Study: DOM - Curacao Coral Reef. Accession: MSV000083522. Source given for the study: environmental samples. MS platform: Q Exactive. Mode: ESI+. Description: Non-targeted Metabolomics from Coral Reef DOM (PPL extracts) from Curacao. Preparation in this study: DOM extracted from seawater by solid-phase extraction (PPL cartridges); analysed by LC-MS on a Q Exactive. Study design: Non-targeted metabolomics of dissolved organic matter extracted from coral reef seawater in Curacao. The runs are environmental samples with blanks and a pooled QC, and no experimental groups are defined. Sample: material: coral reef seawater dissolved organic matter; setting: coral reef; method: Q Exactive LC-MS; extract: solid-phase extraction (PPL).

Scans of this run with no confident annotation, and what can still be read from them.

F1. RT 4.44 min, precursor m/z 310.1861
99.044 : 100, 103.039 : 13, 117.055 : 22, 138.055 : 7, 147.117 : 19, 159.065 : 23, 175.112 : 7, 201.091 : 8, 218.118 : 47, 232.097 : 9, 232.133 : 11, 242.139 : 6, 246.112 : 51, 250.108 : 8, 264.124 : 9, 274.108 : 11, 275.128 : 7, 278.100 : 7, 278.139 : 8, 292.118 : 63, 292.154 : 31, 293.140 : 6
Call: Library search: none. No formula scored well. Small ions: 117.055 C5H9O3+, 103.039 C4H7O3+, 99.044 C5H7O2+.

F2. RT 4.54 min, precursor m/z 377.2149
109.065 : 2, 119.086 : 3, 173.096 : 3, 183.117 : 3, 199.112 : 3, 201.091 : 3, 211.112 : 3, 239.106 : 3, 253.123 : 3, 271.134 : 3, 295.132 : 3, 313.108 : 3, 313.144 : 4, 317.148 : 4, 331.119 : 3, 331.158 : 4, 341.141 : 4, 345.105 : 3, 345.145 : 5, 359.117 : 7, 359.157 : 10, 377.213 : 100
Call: Ion formula probably C16H34NaO8+. Another ion of the same compound would help confirm this.

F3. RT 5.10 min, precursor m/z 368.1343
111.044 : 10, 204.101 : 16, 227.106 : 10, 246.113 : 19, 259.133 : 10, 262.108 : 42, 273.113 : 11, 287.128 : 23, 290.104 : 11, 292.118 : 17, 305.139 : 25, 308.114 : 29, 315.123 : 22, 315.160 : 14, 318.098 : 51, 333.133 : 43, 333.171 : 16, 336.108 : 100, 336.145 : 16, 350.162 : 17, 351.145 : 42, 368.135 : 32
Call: Ion C17H22NO8+, likely [M+H]+ of C17H21NO8; structure open.
Assigned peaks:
- m/z 111.044 C6H7O2+
- m/z 204.101 C12H14NO2+
- m/z 227.106 C15H15O2+
- m/z 246.113 C14H16NO3+
- m/z 259.133 C16H19O3+
- m/z 262.108 C14H16NO4+
- m/z 273.113 C16H17O4+ (loss of CH5NO4)
- m/z 292.118 C15H18NO5+ (loss of C2H4O3)
- m/z 308.114 C15H18NO6+ (loss of C2H4O2)
- m/z 318.098 C16H16NO6+ (loss of CH6O2)
- m/z 336.108 C16H18NO7+ (loss of CH4O)
- m/z 368.135 C17H22NO8+ precursor

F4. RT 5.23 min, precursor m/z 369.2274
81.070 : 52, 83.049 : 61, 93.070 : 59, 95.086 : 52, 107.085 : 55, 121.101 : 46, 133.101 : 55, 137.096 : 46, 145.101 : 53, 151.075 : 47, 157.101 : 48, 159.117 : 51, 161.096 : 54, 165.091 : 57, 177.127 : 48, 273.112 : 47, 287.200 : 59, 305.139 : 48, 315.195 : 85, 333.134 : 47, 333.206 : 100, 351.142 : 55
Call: Ion formula probably C20H33O6+.
Assigned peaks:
- m/z 81.070 C6H9+
- m/z 83.049 C5H7O+
- m/z 93.070 C7H9+
- m/z 95.086 C7H11+
- m/z 107.085 C8H11+
- m/z 121.101 C9H13+
- m/z 133.101 C10H13+
- m/z 137.096 C9H13O+
- m/z 145.101 C11H13+
- m/z 151.075 C9H11O2+
- m/z 157.101 C12H13+
- m/z 159.117 C12H15+
- m/z 161.096 C11H13O+
- m/z 165.091 C10H13O2+
- m/z 177.127 C12H17O+
- m/z 287.200 C19H27O2+ (loss of CH6O4)
- m/z 315.195 C20H27O3+ (loss of 3 H2O)
- m/z 333.206 C20H29O4+ (loss of 2 H2O)

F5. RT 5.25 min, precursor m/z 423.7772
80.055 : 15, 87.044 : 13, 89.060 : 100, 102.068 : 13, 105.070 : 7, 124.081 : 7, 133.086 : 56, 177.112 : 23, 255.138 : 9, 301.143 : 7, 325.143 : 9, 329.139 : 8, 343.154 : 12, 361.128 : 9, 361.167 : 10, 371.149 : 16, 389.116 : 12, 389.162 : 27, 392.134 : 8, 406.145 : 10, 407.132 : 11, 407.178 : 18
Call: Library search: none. No formula scored well. Small ions: 133.086 C6H13O3+, 105.070 C8H9+, 89.060 C4H9O2+, 87.044 C4H7O2+. Often a marker: 133.086 (polyethylene glycol unit), 89.060 (polyethylene glycol unit); isomers are possible.

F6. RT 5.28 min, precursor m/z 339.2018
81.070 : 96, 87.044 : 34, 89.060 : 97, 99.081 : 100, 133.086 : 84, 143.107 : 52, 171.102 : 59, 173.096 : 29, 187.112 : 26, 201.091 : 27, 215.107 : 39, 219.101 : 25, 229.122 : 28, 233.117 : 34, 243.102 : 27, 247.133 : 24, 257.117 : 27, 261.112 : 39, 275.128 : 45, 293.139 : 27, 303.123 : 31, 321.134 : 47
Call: Ion C15H31O8+, likely [M+H]+ of C15H30O8; structure open.
Assigned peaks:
- m/z 81.070 C6H9+
- m/z 87.044 C4H7O2+
- m/z 89.060 C4H9O2+
- m/z 99.081 C6H11O+
- m/z 133.086 C6H13O3+
- m/z 143.107 C8H15O2+
- m/z 171.102 C9H15O3+
- m/z 173.096 C12H13O+

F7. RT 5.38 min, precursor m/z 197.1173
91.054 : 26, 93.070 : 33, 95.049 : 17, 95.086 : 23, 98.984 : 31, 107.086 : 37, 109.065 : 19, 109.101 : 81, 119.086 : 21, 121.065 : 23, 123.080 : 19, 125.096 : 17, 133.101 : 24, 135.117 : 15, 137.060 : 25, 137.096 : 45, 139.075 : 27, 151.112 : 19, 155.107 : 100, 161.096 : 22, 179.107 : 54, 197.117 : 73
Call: [M+H]+ of C11H16O3; best candidate, uncertain: Loliolide, CC1(C)CC(O)CC2(C)OC(=O)C=C12.
Candidates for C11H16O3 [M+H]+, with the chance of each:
- Loliolide, CC1(C)CC(O)CC2(C)OC(=O)C=C12 (53%)
- 2-acetyl-4,4,6-trimethylcyclohexane-1,3-dione, CC(=O)C1C(=O)C(C)CC(C)(C)C1=O (3%)
- not listed (44%)
Assigned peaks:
- m/z 91.054 C7H7+
- m/z 93.070 C7H9+
- m/z 95.049 C6H7O+
- m/z 95.086 C7H11+
- m/z 107.086 C8H11+ (loss of C3H6O3)
- m/z 109.065 C7H9O+ (loss of C4H8O2)
- m/z 109.101 C8H13+ (loss of C3H4O3)
- m/z 119.086 C9H11+ (loss of C2H6O3)
- m/z 121.065 C8H9O+ (loss of C3H8O2)
- m/z 123.080 C8H11O+ (loss of C3H6O2)
- m/z 125.096 C8H13O+ (loss of C3H4O2)
- m/z 133.101 C10H13+ (loss of CH2O2 + H2O)
- m/z 135.117 C10H15+ (loss of CH2O3)
- m/z 137.060 C8H9O2+ (loss of C3H8O)
- m/z 137.096 C9H13O+ (loss of C2H4O2)
- m/z 139.075 C8H11O2+ (loss of C3H6O)
- m/z 151.112 C10H15O+ (loss of CH2O2)
- m/z 155.107 C9H15O2+ (loss of C2H2O)
- m/z 161.096 C11H13O+ (loss of 2 H2O)
- m/z 179.107 C11H15O2+ (loss of H2O)
- m/z 197.117 C11H17O3+ precursor

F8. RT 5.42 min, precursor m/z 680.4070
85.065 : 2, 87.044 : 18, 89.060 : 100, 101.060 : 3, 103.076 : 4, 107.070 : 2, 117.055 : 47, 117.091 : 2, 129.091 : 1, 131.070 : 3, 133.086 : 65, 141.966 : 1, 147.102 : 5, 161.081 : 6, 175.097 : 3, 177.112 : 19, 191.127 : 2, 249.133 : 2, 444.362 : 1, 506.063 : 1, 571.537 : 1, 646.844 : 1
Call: Ion C29H62NO16+, likely [M+NH4]+ of C29H58O16; structure open. Class: Carboxylic acids and derivatives.
Candidates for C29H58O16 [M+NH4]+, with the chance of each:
- O=C(O)CCOCCOCCOCCOCCOCCOCCOCCOCCOCCOCCOCCOCCOCCO (21%)
- COC(=O)COCCOCCOCCOCCOCCOCCOCCOCCOCCOCCOCCOCCOCCO (11%)
- O=COCCOCCOCCOCCOCCOCCOCCOCCOCCOCCOCCOCCOCCOCCO (in silico) (4%)
- not listed (64%)
Assigned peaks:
- m/z 87.044 C4H7O2+
- m/z 89.060 C4H9O2+
- m/z 117.055 C5H9O3+
- m/z 133.086 C6H13O3+
- m/z 147.102 C7H15O3+
- m/z 161.081 C7H13O4+
- m/z 177.112 C8H17O4+

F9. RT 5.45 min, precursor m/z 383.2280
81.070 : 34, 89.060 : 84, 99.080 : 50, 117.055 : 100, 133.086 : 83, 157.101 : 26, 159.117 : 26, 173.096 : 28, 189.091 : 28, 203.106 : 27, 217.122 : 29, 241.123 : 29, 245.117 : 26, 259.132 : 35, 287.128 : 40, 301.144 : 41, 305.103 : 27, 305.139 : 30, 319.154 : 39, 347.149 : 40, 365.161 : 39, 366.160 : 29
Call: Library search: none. Ranked ion formulas (unconfirmed): C17H35O9+, score 0.16. Small ions: 159.117 C12H15+, 157.101 C12H13+, 133.086 C6H13O3+, 117.055 C5H9O3+, 99.080 C6H11O+, 89.060 C4H9O2+, 81.070 C6H9+. Often a marker: 133.086 (polyethylene glycol unit), 89.060 (polyethylene glycol unit); isomers are possible.

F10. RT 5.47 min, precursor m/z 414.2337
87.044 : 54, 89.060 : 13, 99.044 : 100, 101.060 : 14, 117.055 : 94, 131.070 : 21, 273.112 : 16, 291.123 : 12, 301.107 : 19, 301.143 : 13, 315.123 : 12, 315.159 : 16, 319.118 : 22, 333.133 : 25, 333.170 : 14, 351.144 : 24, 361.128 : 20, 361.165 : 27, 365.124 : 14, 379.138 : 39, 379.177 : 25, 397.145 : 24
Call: Ion formula probably C17H36NO10+. Another ion of the same compound would help confirm this. Some main peaks are unassigned, so the spectrum may be mixed.

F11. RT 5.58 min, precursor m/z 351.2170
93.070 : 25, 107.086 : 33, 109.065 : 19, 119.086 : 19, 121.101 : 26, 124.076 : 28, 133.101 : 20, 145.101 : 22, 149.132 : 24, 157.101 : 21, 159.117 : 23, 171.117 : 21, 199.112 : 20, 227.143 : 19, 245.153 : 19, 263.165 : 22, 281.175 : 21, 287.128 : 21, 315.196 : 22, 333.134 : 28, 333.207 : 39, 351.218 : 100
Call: Ion C20H31O5+, likely [M+H]+ of C20H30O5; structure open.
Assigned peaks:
- m/z 93.070 C7H9+
- m/z 107.086 C8H11+
- m/z 109.065 C7H9O+
- m/z 119.086 C9H11+
- m/z 121.101 C9H13+
- m/z 133.101 C10H13+
- m/z 145.101 C11H13+
- m/z 149.132 C11H17+
- m/z 157.101 C12H13+
- m/z 159.117 C12H15+
- m/z 171.117 C13H15+
- m/z 245.153 C16H21O2+
- m/z 263.165 C16H23O3+ (loss of C4H8O2)
- m/z 281.175 C16H25O4+ (loss of C4H6O)
- m/z 315.196 C20H27O3+ (loss of 2 H2O)
- m/z 333.207 C20H29O4+ (loss of H2O)
- m/z 351.218 C20H31O5+ precursor

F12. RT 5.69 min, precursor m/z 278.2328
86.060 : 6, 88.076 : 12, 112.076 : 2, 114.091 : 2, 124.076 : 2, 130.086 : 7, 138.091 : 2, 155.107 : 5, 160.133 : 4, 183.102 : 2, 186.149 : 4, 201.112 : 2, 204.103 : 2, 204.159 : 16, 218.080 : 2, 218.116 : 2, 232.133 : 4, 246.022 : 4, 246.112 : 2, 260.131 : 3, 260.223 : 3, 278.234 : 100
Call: Ion C14H32NO4+, likely [M+H]+ of C14H31NO4; structure open.
Candidates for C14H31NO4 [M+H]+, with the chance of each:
- 1-butoxy-3-[(3-butoxy-2-hydroxypropyl)amino]propan-2-ol, CCCCOCC(O)CNCC(O)COCCCC (29%)
- not listed (71%)
Assigned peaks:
- m/z 86.060 C4H8NO+
- m/z 88.076 C4H10NO+
- m/z 112.076 C6H10NO+
- m/z 114.091 C6H12NO+
- m/z 124.076 C7H10NO+
- m/z 130.086 C6H12NO2+
- m/z 138.091 C8H12NO+
- m/z 160.133 C8H18NO2+
- m/z 204.159 C10H22NO3+ (loss of C4H10O)
- m/z 260.223 C14H30NO3+ (loss of H2O)
- m/z 278.234 C14H32NO4+ precursor

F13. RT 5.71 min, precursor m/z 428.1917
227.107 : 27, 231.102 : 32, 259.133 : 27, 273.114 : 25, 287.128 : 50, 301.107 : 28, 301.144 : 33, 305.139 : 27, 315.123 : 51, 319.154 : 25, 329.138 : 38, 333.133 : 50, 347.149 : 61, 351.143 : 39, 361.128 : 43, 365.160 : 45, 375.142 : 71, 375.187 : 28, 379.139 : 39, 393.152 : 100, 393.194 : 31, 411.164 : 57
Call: Ion C20H30NO9+, likely [M+NH4]+ of C20H26O9; structure open.
Assigned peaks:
- m/z 227.107 C15H15O2+
- m/z 231.102 C14H15O3+
- m/z 259.133 C16H19O3+
- m/z 287.128 C17H19O4+
- m/z 301.107 C17H17O5+
- m/z 301.144 C18H21O4+
- m/z 305.139 C17H21O5+
- m/z 315.123 C18H19O5+
- m/z 319.154 C18H23O5+
- m/z 329.138 C19H21O5+ (loss of CH9NO4)
- m/z 333.133 C18H21O6+ (loss of C2H9NO3)
- m/z 347.149 C19H23O6+ (loss of CH7NO3)
- m/z 351.143 C18H23O7+ (loss of C2H7NO2)
- m/z 361.128 C19H21O7+ (loss of CH9NO2)
- m/z 365.160 C19H25O7+ (loss of CH5NO2)
- m/z 379.139 C19H23O8+ (loss of CH7NO)
- m/z 411.164 C20H27O9+ (loss of NH3)

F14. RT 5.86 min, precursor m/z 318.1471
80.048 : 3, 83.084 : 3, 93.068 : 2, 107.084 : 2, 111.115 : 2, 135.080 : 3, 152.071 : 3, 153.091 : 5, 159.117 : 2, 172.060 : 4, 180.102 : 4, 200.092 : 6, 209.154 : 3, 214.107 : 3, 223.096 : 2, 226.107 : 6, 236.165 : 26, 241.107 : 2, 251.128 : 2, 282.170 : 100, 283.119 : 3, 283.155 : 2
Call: Ion formula probably C15H25ClNO4+.
Candidates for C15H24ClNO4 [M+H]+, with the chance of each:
- CCOC(=O)C1CC2CCCC(Cl)C2NC1C(=O)OCC (15%)
- CCOC(=O)C1CC2CCC(Cl)CC2NC1C(=O)OCC (11%)
- not listed (74%)
Assigned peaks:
- m/z 153.091 C9H13O2+
- m/z 200.092 C9H14NO4+
- m/z 226.107 C11H16NO4+ (loss of C4H9Cl)
- m/z 236.165 C14H22NO2+ (loss of CH3ClO2)
- m/z 282.170 C15H24NO4+ (loss of HCl)

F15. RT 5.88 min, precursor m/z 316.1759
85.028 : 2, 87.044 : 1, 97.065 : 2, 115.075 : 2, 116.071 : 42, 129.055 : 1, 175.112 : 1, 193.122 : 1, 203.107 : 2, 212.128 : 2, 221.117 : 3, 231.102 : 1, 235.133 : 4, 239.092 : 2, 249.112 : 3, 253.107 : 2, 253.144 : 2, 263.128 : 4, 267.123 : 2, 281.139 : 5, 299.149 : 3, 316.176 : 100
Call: Ion formula probably C15H26NO6+. A better scan would help confirm this.
Assigned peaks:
- m/z 85.028 C4H5O2+
- m/z 97.065 C6H9O+
- m/z 203.107 C13H15O2+
- m/z 212.128 C11H18NO3+
- m/z 221.117 C13H17O3+ (loss of C2H9NO3)
- m/z 235.133 C14H19O3+ (loss of CH7NO3)
- m/z 249.112 C14H17O4+ (loss of CH9NO2)
- m/z 253.144 C14H21O4+ (loss of CH5NO2)
- m/z 263.128 C15H19O4+ (loss of 2 H2O + NH3)
- m/z 267.123 C14H19O5+ (loss of CH7NO)
- m/z 281.139 C15H21O5+ (loss of H2O + NH3)
- m/z 299.149 C15H23O6+ (loss of NH3)
- m/z 316.176 C15H26NO6+ precursor

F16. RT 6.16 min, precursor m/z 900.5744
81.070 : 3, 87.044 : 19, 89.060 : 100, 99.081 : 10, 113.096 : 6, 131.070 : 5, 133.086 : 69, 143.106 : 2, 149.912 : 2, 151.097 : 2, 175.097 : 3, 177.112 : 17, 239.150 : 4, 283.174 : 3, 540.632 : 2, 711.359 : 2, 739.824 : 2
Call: Ion formula probably C40H86NO20+.
Assigned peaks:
- m/z 87.044 C4H7O2+
- m/z 89.060 C4H9O2+
- m/z 99.081 C6H11O+
- m/z 113.096 C7H13O+
- m/z 131.070 C6H11O3+
- m/z 133.086 C6H13O3+
- m/z 177.112 C8H17O4+

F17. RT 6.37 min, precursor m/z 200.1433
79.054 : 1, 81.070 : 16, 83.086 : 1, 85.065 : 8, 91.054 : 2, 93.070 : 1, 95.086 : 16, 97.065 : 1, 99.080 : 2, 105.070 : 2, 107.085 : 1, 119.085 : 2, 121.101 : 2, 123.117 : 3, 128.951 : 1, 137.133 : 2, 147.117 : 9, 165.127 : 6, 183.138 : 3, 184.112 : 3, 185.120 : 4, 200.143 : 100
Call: Ion C14H18N+, likely [M+H]+ of C14H17N; structure open.
Assigned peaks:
- m/z 79.054 C6H7+
- m/z 81.070 C6H9+
- m/z 83.086 C6H11+
- m/z 91.054 C7H7+
- m/z 93.070 C7H9+
- m/z 95.086 C7H11+
- m/z 105.070 C8H9+ (loss of C6H9N)
- m/z 107.085 C8H11+ (loss of C6H7N)
- m/z 119.085 C9H11+ (loss of C5H7N)
- m/z 121.101 C9H13+ (loss of C5H5N)
- m/z 123.117 C9H15+ (loss of C5H3N)
- m/z 147.117 C11H15+ (loss of C3H3N)
- m/z 184.112 C13H14N+ (loss of CH4)
- m/z 185.120 C13H15N+•
- m/z 200.143 C14H18N+ precursor

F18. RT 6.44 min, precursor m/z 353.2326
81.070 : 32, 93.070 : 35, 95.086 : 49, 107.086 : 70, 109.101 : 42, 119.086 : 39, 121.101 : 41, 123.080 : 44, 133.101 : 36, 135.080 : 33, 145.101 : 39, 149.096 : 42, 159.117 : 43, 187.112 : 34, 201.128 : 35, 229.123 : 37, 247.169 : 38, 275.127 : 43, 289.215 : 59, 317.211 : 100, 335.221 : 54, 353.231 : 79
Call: Ion C20H33O5+, likely [M+H]+ of C20H32O5; structure open.
Assigned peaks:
- m/z 81.070 C6H9+
- m/z 93.070 C7H9+
- m/z 95.086 C7H11+
- m/z 107.086 C8H11+
- m/z 109.101 C8H13+
- m/z 119.086 C9H11+
- m/z 121.101 C9H13+
- m/z 123.080 C8H11O+
- m/z 133.101 C10H13+
- m/z 135.080 C9H11O+
- m/z 145.101 C11H13+
- m/z 149.096 C10H13O+
- m/z 159.117 C12H15+
- m/z 187.112 C13H15O+
- m/z 247.169 C16H23O2+
- m/z 317.211 C20H29O3+ (loss of 2 H2O)
- m/z 335.221 C20H31O4+ (loss of H2O)
- m/z 353.231 C20H33O5+ precursor

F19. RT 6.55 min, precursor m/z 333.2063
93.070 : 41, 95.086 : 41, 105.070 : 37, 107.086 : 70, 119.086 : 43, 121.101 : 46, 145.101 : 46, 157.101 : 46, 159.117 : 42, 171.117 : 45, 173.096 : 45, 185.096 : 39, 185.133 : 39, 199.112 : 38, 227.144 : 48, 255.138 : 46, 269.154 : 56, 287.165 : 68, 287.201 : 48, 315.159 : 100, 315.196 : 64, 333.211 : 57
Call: The ion is C20H29O4+.
Assigned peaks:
- m/z 93.070 C7H9+
- m/z 95.086 C7H11+
- m/z 105.070 C8H9+
- m/z 107.086 C8H11+
- m/z 119.086 C9H11+
- m/z 121.101 C9H13+
- m/z 145.101 C11H13+
- m/z 157.101 C12H13+
- m/z 159.117 C12H15+
- m/z 171.117 C13H15+
- m/z 173.096 C12H13O+
- m/z 185.096 C13H13O+
- m/z 185.133 C14H17+
- m/z 199.112 C14H15O+
- m/z 227.144 C16H19O+
- m/z 255.138 C17H19O2+ (loss of C3H10O2)
- m/z 269.154 C18H21O2+ (loss of C2H8O2)
- m/z 287.165 C18H23O3+ (loss of C2H6O)
- m/z 287.201 C19H27O2+ (loss of CH2O2)
- m/z 315.196 C20H27O3+ (loss of H2O)

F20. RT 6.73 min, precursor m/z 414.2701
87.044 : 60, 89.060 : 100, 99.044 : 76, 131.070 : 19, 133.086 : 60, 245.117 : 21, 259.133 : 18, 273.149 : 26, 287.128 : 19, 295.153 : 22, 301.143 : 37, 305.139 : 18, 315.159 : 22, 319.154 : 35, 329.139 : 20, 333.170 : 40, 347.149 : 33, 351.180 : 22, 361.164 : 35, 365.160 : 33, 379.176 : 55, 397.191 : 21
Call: Ion formula probably C18H40NO9+. Some main peaks are unassigned, so the spectrum may be mixed.

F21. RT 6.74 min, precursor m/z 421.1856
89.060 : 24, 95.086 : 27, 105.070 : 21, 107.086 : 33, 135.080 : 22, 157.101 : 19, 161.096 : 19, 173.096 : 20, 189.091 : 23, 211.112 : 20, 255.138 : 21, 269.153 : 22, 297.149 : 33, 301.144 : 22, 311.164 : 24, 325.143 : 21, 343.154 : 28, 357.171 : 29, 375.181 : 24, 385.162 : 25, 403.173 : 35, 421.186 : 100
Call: Ion C22H29O8+, likely [M+H]+ of C22H28O8; structure open.
Assigned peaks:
- m/z 89.060 C4H9O2+
- m/z 95.086 C7H11+
- m/z 105.070 C8H9+
- m/z 107.086 C8H11+
- m/z 135.080 C9H11O+
- m/z 157.101 C12H13+
- m/z 161.096 C11H13O+
- m/z 173.096 C12H13O+
- m/z 189.091 C12H13O2+
- m/z 211.112 C15H15O+
- m/z 255.138 C17H19O2+
- m/z 269.153 C18H21O2+
- m/z 297.149 C19H21O3+
- m/z 301.144 C18H21O4+
- m/z 311.164 C20H23O3+
- m/z 325.143 C20H21O4+ (loss of C2H8O4)
- m/z 343.154 C20H23O5+ (loss of C2H6O3)
- m/z 357.171 C21H25O5+ (loss of CH2O2 + H2O)
- m/z 375.181 C21H27O6+ (loss of CH2O2)
- m/z 421.186 C22H29O8+ precursor

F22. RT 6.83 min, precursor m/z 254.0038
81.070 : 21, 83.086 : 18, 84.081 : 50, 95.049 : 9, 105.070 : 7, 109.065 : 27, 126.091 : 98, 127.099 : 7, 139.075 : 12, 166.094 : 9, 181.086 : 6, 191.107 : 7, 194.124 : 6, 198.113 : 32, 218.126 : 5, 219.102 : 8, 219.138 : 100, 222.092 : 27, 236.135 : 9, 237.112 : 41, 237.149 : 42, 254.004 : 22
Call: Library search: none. No formula scored well.
